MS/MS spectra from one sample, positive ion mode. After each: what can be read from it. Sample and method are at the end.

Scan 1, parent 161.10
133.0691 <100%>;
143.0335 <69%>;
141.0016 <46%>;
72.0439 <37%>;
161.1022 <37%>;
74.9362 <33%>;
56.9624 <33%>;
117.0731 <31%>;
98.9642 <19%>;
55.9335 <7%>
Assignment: Reads as inorganic or metal-containing ion. A better scan would help confirm this. Retention time: 201 s.

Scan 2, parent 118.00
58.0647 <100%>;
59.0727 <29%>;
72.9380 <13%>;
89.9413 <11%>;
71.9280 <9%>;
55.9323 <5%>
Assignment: Reads as inorganic or metal-containing ion. A better scan would help confirm this. Retention time: 201 s.

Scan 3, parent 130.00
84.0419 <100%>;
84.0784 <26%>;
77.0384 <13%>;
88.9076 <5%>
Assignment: Reads as inorganic or metal-containing ion. A better scan would help confirm this. Retention time: 201 s.

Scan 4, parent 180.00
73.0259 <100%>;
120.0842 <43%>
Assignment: Reads as inorganic or metal-containing ion. A better scan would help confirm this. Retention time: 201 s.

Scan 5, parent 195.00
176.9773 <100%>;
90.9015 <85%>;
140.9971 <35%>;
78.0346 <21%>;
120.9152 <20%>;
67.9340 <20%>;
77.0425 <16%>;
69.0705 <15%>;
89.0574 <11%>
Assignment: Reads as inorganic or metal-containing ion. A better scan would help confirm this. Retention time: 201 s.

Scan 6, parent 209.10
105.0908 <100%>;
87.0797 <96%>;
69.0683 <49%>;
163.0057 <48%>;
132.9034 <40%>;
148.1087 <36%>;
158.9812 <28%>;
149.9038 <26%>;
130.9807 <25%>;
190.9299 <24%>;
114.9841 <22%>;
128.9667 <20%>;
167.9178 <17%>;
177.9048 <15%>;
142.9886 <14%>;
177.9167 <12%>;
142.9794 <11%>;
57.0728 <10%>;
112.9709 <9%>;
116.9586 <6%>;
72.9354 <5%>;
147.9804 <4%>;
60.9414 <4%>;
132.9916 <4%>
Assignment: Reads as inorganic or metal-containing ion. A better scan would help confirm this. Retention time: 202 s.

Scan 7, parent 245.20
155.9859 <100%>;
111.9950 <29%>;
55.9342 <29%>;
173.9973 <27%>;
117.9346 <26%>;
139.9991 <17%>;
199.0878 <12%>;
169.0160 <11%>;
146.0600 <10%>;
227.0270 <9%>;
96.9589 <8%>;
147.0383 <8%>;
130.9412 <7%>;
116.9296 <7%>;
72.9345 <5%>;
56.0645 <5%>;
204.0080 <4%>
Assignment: Reads as inorganic or metal-containing ion. A better scan would help confirm this. Retention time: 202 s.

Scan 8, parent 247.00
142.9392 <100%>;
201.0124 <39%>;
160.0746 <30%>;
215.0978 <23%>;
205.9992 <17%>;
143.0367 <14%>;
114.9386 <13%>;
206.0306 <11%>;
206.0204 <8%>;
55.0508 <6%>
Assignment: Reads as inorganic or metal-containing ion. A better scan would help confirm this. Retention time: 202 s.

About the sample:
Sample origin: Mus musculus
Mass spectrometer: ABI Sciex 5600 TripleTOF
Preparation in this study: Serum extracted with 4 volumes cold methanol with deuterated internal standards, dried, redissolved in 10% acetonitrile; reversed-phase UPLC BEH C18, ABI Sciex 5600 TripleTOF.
Run details: treatment: none (chow diet); material: serum; genotype: Ahr knockout (Ahr-/-); chromatography: Reversed phase; ACQUITY UPLC BEH C18 (100 x 2.1mm,1.7um)
Dataset: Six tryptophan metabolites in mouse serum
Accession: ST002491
